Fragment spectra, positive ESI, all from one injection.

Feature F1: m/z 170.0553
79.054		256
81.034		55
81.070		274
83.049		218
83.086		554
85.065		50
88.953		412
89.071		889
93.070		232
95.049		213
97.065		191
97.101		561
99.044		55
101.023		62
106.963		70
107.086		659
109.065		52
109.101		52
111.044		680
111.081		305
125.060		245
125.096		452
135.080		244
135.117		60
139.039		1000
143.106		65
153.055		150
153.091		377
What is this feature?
Fragments with one fitting formula: 101.023 C4H5O3+, 89.071 C3H9N2O+. RT 296 s.

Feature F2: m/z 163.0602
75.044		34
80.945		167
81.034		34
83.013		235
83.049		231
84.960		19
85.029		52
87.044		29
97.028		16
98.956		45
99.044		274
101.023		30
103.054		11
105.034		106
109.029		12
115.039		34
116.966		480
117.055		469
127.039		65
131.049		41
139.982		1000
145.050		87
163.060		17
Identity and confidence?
The ion is C6H11O5+. Some main peaks are unassigned, so the spectrum may be mixed. RT 245 s.

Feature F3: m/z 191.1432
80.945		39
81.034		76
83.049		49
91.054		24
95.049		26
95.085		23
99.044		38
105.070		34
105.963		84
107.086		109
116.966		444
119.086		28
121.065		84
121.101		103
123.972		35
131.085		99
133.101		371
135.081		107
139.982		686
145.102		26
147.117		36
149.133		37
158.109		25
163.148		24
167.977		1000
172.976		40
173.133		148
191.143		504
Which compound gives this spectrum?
The ion is C13H19O+. Some main peaks are unassigned, so the spectrum may be mixed. RT 280 s.

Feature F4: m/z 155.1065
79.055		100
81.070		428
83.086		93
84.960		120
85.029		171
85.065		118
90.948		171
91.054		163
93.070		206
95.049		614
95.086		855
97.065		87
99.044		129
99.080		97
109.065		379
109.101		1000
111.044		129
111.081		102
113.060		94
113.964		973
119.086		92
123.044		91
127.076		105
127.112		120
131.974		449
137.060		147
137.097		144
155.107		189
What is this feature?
Ion C9H15O2+, likely [M+H]+ of C9H14O2; structure open. (p = 0.84). RT 336 s.
Peaks:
155.107 = C9H15O2+ (precursor)
137.097 = C9H13O+ loss of H2O
127.112 = C8H15O+ loss of CO
127.076 = C7H11O2+ loss of C2H4
119.086 = C9H11+ loss of 2 H2O
113.060 = C6H9O2+ loss of C3H6
111.081 = C7H11O+ loss of C2H4O
111.044 = C6H7O2+ loss of C3H8
109.101 = C8H13+ loss of CH2O2
109.065 = C7H9O+ loss of C2H6O
99.080 = C6H11O+ loss of C3H4O
99.044 = C5H7O2+ loss of C4H8
97.065 = C6H9O+ loss of C3H6O
95.086 = C7H11+ loss of C2H4O2
95.049 = C6H7O+ loss of C3H8O
93.070 = C7H9+ loss of C2H6O2
91.054 = C7H7+ loss of C2H8O2
85.065 = C5H9O+ loss of C4H6O
85.029 = C4H5O2+ loss of C5H10
83.086 = C6H11+ loss of C3H4O2
81.070 = C6H9+ loss of C3H6O2
79.055 = C6H7+ loss of C3H8O2
Candidates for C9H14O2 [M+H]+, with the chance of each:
4-Oxo-2-nonenal, CCCCCC(=O)C=CC=O (6%)
5-pentyl-3H-furan-2-one, CCCCCC1=CCC(=O)O1 (6%)
2-propan-2-ylcyclohexane-1,4-dione, CC(C)C1CC(=O)CCC1=O (3%)
other (85%)

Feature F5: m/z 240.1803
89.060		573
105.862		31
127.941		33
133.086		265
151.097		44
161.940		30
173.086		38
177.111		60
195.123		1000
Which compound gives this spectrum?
[M+NH4]+ of C10H22O5, probably 3,6,9,12-Tetraoxatetradecan-1-ol, CCOCCOCCOCCOCCO. Likely class: Organooxygen compounds. (p = 0.72). RT 237 s.
Peaks:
195.123 = C8H19O5+ loss of C2H7N
177.111 = C8H17O4+ loss of C2H9NO
151.097 = C6H15O4+ (*OCCOCCOCCO)
89.060 = C4H9O2+
Candidates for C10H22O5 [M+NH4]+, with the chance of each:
3,6,9,12-Tetraoxatetradecan-1-ol, CCOCCOCCOCCOCCO (72%)
other (28%)

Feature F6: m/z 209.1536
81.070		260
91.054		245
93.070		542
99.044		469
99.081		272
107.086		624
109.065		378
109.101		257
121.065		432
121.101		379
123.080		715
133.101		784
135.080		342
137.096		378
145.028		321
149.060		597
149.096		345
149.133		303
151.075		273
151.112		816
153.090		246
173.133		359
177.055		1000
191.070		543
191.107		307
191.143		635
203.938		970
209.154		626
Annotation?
The ion is C13H21O2+. (p = 0.99). RT 221 s.
Peaks:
209.154 = C13H21O2+ (precursor)
191.143 = C13H19O+ loss of H2O
173.133 = C13H17+ loss of 2 H2O
153.090 = C9H13O2+ loss of C4H8
151.112 = C10H15O+ loss of C3H6O
151.075 = C9H11O2+ loss of C4H10
149.133 = C11H17+ loss of C2H4O2
149.096 = C10H13O+ loss of C3H8O
137.096 = C9H13O+ loss of C4H8O
135.080 = C9H11O+ loss of C4H10O
133.101 = C10H13+ loss of C3H8O2
123.080 = C8H11O+ loss of C5H10O
121.101 = C9H13+ loss of C4H8O2
121.065 = C8H9O+ loss of C5H12O
109.101 = C8H13+
109.065 = C7H9O+
107.086 = C8H11+
99.081 = C6H11O+
99.044 = C5H7O2+
93.070 = C7H9+
91.054 = C7H7+
81.070 = C6H9+

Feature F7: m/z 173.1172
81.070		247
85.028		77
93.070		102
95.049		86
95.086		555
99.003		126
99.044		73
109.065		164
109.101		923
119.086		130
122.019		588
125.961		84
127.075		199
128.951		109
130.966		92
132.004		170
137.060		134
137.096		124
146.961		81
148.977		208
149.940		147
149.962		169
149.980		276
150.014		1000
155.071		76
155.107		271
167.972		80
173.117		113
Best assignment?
Ion C9H17O3+, likely [M+H]+ of C9H16O3; structure open. RT 289 s.

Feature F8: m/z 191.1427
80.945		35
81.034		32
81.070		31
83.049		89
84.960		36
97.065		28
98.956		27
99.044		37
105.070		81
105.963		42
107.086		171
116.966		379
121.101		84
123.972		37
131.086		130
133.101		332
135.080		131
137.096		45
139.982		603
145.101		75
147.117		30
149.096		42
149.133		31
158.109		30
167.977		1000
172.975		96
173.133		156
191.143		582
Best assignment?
The ion is C13H19O+. Some main peaks are unassigned, so the spectrum may be mixed. RT 230 s.

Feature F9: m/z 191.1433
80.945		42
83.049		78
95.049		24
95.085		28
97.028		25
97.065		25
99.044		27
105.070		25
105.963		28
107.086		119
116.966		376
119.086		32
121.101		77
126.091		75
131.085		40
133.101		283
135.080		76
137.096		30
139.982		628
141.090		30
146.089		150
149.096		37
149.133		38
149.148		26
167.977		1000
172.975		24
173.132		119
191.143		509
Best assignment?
The ion is C13H19O+. Some main peaks are unassigned, so the spectrum may be mixed. RT 320 s.

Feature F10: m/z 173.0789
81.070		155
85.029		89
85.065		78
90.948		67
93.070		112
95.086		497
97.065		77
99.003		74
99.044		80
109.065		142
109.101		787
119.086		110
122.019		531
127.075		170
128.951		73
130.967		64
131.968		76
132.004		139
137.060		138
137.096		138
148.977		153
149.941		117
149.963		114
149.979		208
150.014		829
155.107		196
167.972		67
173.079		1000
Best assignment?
No annotation. RT 277 s.

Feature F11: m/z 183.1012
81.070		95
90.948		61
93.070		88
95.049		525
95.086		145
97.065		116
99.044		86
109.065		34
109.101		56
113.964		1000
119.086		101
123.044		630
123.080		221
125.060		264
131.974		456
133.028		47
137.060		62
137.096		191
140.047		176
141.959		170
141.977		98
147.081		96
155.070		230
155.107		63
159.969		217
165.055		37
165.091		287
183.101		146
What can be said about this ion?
Ion C10H15O3+, likely [M+H]+ of C10H14O3; structure open. (p = 0.81). RT 234 s.
Peaks:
183.101 = C10H15O3+ (precursor)
165.091 = C10H13O2+ loss of H2O
155.107 = C9H15O2+ loss of CO
155.070 = C8H11O3+ loss of C2H4
147.081 = C10H11O+ loss of 2 H2O
137.096 = C9H13O+ loss of CH2O2
137.060 = C8H9O2+ loss of C2H6O
125.060 = C7H9O2+ loss of C3H6O
123.080 = C8H11O+ loss of C2H4O2
123.044 = C7H7O2+ loss of C3H8O
119.086 = C9H11+ loss of CH2O2 + H2O
109.101 = C8H13+ loss of C2H2O3
99.044 = C5H7O2+ loss of C5H8O
97.065 = C6H9O+ loss of C4H6O2
95.086 = C7H11+ loss of C3H4O3
95.049 = C6H7O+ loss of C4H8O2
93.070 = C7H9+ loss of C3H6O3
81.070 = C6H9+

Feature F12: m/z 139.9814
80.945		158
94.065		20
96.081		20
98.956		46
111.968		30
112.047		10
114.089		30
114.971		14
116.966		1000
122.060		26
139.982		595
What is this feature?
Reads as inorganic or metal-containing ion. (p = 0.80). RT 303 s.

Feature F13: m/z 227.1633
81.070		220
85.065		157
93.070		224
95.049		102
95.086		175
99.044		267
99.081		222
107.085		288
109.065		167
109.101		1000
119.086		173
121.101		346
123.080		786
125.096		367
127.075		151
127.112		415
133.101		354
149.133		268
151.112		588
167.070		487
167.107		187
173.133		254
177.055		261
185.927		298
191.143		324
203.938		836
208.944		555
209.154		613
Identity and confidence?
Ion C13H23O3+, likely [M+H]+ of C13H22O3; structure open. (p = 0.85). RT 203 s.
Peaks:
209.154 = C13H21O2+ loss of H2O
191.143 = C13H19O+ loss of 2 H2O
173.133 = C13H17+ loss of 3 H2O
167.107 = C10H15O2+ loss of C3H8O
151.112 = C10H15O+ loss of C3H8O2
149.133 = C11H17+ loss of C2H6O3
133.101 = C10H13+ loss of C3H10O3
127.112 = C8H15O+
127.075 = C7H11O2+
125.096 = C8H13O+
123.080 = C8H11O+
121.101 = C9H13+
119.086 = C9H11+
109.101 = C8H13+
109.065 = C7H9O+
107.085 = C8H11+
99.081 = C6H11O+
99.044 = C5H7O2+
95.086 = C7H11+
95.049 = C6H7O+
93.070 = C7H9+
85.065 = C5H9O+
81.070 = C6H9+

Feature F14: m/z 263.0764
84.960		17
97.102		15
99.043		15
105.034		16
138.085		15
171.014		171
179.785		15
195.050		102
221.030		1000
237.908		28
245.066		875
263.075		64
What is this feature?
Precursor loses H2O to 245.066, C3H6 to 221.030. Formula candidates: C10H15O8+ (85% of fragment height); C11H11N4O4+ (81% of fragment height). If right, neutral C10H14O8, [M+H]+. If C10H15O8+: fragments: 245.066 C10H13O7+, 221.030 C7H9O8+, 195.050 C6H11O7+, 171.014 C3H7O8+. RT 356 s.

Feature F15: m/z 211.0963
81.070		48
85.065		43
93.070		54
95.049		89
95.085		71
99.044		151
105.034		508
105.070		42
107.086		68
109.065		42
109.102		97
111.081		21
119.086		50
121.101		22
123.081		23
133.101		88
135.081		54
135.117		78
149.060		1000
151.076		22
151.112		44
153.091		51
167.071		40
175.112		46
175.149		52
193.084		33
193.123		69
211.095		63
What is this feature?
Tentatively 2-(2-Hydroxyethoxy)ethyl benzoate, O=C(OCCOCCO)c1ccccc1 or a related isomer (C11H14O4, [M+H]+). Likely class: Benzene and substituted derivatives. (p = 0.52). RT 362 s.
Peaks:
211.095 = C11H15O4+ (precursor)
153.091 = C9H13O2+ loss of C2H2O2
149.060 = C9H9O2+ loss of C2H6O2
135.081 = C9H11O+ loss of C2H4O3
133.101 = C10H13+ loss of CH2O4
119.086 = C9H11+ loss of C2H4O4
109.102 = C8H13+
109.065 = C7H9O+
107.086 = C8H11+
105.070 = C8H9+
105.034 = C7H5O+
99.044 = C5H7O2+
95.085 = C7H11+
95.049 = C6H7O+
93.070 = C7H9+
85.065 = C5H9O+
81.070 = C6H9+
Candidates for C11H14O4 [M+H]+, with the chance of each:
2-(2-Hydroxyethoxy)ethyl benzoate, O=C(OCCOCCO)c1ccccc1 (47%)
other (53%)

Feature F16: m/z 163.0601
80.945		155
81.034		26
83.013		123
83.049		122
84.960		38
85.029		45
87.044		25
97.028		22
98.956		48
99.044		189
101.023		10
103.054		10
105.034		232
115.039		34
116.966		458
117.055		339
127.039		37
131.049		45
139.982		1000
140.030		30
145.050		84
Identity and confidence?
The ion is C6H11O5+. Some main peaks are unassigned, so the spectrum may be mixed. RT 344 s.

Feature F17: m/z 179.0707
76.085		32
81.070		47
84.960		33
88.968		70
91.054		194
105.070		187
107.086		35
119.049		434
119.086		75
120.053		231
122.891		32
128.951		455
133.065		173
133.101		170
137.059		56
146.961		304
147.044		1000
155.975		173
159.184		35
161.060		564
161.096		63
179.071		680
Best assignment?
Ion C10H11O3+, likely [M+H]+ of C10H10O3; structure open. Likely class: Phenols. (p = 0.89). RT 339 s.
Peaks:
179.071 = C10H11O3+ (precursor)
161.060 = C10H9O2+ loss of H2O
147.044 = C9H7O2+ loss of CH4O
137.059 = C8H9O2+ loss of C2H2O
133.065 = C9H9O+ loss of CH2O2
119.049 = C8H7O+ loss of C2H4O2
105.070 = C8H9+ loss of C2H2O3
91.054 = C7H7+ loss of C3H4O3
81.070 = C6H9+ loss of C4H2O3

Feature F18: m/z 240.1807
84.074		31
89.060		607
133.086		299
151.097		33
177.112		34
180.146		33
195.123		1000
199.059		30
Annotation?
[M+NH4]+ of C10H22O5, probably 3,6,9,12-Tetraoxatetradecan-1-ol, CCOCCOCCOCCOCCO. Likely class: Organooxygen compounds. (p = 0.72). RT 275 s.
Peaks:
195.123 = C8H19O5+ loss of C2H7N
89.060 = C4H9O2+
Candidates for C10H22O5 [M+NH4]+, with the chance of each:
3,6,9,12-Tetraoxatetradecan-1-ol, CCOCCOCCOCCOCCO (72%)
other (28%)

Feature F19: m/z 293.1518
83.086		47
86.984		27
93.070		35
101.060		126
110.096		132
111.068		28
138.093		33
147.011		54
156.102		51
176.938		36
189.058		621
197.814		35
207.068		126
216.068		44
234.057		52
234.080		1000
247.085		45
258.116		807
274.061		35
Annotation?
Tentative composition C12H25N2O4S+. (p = 0.65). RT 350 s.
Peaks:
258.116 = C12H20NO3S+ loss of H2O + NH3
234.080 = C9H16NO4S+ loss of C3H9N
216.068 = C9H14NO3S+ loss of C3H11NO
207.068 = C8H15O4S+ loss of C4H10N2
189.058 = C8H13O3S+
156.102 = C8H14NO2+
147.011 = C5H7O3S+
110.096 = C7H12N+
101.060 = C5H9O2+
83.086 = C6H11+

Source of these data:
This injection: blank injection
